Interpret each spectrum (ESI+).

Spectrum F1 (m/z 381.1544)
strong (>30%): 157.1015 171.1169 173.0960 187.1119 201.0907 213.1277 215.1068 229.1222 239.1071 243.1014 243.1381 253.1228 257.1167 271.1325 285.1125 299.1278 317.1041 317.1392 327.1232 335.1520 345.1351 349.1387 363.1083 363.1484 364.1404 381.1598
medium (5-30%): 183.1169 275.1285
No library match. No formula scored well. Small ions: 171.1169 C13H15+, 157.1015 C12H13+. tR 4.3 min.

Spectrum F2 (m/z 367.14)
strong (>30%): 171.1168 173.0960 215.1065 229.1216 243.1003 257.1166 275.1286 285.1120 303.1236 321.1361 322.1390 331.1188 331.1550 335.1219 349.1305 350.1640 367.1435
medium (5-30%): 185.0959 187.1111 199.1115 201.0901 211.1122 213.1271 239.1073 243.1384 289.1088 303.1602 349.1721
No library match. No formula scored well. Small ions: 171.1168 C13H15+. tR 4.3 min.

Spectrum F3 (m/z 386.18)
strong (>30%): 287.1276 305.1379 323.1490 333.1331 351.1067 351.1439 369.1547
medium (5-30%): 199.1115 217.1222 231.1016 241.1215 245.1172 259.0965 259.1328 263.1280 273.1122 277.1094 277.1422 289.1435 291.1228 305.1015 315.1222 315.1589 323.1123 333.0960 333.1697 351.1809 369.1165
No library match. No formula scored well. tR 4.6 min.

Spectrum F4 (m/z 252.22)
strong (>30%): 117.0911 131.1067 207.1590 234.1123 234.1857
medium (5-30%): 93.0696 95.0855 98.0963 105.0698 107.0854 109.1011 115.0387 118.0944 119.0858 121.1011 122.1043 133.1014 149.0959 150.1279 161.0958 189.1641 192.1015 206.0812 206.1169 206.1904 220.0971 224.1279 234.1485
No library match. No formula scored well. tR 4.5 min.

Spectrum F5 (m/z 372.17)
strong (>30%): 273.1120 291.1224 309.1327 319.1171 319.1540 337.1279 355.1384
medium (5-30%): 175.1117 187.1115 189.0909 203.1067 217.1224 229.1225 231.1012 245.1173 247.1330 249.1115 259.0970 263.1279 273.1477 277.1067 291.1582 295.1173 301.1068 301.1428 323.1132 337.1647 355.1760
Likely calcium adduct ion: CaC16H30NO6+. tR 4.6 min.

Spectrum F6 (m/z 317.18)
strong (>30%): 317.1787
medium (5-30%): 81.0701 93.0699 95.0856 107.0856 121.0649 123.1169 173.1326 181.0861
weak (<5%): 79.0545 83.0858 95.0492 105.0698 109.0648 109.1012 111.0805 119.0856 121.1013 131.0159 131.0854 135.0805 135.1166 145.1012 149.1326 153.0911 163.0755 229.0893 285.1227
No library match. No formula scored well. Small ions: 173.1326 C13H17+, 149.1326 C11H17+, 123.1169 C9H15+, 121.1013 C9H13+, 119.0856 C9H11+, 111.0805 C7H11O+, 109.1012 C8H13+, 109.0648 C7H9O+, 107.0856 C8H11+, 105.0698 C8H9+, 95.0856 C7H11+, 95.0492 C6H7O+, 93.0699 C7H9+, 83.0858 C6H11+, 81.0701 C6H9+, 79.0545 C6H7+. tR 4.5 min.

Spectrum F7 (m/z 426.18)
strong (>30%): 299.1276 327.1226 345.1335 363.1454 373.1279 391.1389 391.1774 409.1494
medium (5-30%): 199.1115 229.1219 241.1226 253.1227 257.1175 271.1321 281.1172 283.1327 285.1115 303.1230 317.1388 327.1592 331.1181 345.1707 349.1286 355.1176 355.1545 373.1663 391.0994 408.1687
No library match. No formula scored well. tR 4.4 min.

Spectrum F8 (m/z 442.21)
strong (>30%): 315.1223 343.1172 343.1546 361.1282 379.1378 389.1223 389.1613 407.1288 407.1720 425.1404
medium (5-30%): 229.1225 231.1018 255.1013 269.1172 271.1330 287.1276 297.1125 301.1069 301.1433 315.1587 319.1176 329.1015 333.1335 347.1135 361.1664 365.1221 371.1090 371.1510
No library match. No formula scored well. tR 4.3 min.

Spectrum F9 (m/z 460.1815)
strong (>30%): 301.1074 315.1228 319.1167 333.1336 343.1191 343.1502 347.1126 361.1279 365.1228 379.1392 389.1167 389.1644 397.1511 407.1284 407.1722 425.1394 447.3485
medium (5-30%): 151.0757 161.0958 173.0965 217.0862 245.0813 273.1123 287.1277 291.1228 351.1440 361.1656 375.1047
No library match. No formula scored well. Small ions: 151.0757 C9H11O2+. tR 4.5 min.

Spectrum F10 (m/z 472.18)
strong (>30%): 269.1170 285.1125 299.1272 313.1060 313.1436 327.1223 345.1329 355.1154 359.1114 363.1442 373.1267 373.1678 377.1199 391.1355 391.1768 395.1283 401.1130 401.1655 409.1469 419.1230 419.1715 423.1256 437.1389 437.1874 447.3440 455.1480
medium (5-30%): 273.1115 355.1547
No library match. No formula scored well. tR 4.5 min.

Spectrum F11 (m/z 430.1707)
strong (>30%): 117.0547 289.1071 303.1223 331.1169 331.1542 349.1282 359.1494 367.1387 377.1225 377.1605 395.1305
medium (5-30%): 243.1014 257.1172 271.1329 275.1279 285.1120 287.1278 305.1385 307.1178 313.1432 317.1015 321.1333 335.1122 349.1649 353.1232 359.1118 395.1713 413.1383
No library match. No formula scored well. Small ions: 117.0547 C5H9O3+. tR 4.4 min.

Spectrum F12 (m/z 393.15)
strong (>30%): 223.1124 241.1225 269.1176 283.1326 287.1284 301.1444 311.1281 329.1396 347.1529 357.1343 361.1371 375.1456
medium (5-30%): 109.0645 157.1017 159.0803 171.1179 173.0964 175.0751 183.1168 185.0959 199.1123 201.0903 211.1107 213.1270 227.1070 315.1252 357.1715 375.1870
Likely calcium adduct ion: CaC15H31NO6S+. tR 4.6 min.

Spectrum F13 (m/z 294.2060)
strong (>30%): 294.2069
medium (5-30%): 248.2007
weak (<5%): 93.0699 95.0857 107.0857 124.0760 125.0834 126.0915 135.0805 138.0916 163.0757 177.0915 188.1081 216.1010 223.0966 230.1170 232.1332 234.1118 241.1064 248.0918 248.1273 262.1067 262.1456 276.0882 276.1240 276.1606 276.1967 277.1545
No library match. No formula scored well. Small ions: 138.0916 C8H12NO+, 135.0805 C9H11O+, 126.0915 C7H12NO+, 124.0760 C7H10NO+, 107.0857 C8H11+, 95.0857 C7H11+, 93.0699 C7H9+. tR 4.4 min.

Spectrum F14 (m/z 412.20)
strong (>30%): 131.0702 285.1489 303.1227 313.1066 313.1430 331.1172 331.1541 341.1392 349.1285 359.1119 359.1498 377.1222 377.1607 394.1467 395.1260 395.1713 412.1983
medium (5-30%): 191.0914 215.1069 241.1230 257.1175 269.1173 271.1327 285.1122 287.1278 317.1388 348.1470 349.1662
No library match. No formula scored well. Small ions: 131.0702 C6H11O3+. tR 4.5 min.

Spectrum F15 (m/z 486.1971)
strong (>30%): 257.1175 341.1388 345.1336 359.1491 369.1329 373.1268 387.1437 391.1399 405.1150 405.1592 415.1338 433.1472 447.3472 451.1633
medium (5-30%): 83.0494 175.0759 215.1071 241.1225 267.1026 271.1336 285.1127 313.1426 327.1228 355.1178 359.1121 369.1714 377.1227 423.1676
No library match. No formula scored well. Small ions: 83.0494 C5H7O+. tR 4.4 min.

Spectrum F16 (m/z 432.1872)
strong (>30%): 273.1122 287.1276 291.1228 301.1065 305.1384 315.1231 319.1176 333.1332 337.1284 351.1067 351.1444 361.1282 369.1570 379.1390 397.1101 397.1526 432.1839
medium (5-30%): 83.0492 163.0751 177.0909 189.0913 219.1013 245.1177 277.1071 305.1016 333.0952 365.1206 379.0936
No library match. No formula scored well. Small ions: 83.0492 C5H7O+. tR 4.3 min.

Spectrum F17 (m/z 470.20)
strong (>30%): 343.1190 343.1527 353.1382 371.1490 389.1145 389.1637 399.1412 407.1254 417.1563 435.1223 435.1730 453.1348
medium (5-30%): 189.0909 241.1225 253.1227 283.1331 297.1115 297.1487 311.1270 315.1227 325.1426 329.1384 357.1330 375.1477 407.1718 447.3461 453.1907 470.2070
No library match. No formula scored well. tR 4.5 min.

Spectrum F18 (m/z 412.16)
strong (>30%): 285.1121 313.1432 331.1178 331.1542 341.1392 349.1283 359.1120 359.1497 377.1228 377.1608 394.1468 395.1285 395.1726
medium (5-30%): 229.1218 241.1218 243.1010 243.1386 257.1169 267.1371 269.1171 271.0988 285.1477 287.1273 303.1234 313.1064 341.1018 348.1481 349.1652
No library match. No formula scored well. tR 4.3 min.

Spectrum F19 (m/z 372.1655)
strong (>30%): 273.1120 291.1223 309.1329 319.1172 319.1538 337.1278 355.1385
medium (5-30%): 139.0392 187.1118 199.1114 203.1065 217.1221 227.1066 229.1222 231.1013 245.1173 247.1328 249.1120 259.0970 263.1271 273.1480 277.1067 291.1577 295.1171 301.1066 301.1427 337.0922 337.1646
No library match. No formula scored well. Small ions: 139.0392 C7H7O3+. tR 4.4 min.

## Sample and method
Source given for the study: environmental samples
Acquired on: Q Exactive
Setting: coral reef, Moorea
Extract: solid-phase extraction (PPL)
Material: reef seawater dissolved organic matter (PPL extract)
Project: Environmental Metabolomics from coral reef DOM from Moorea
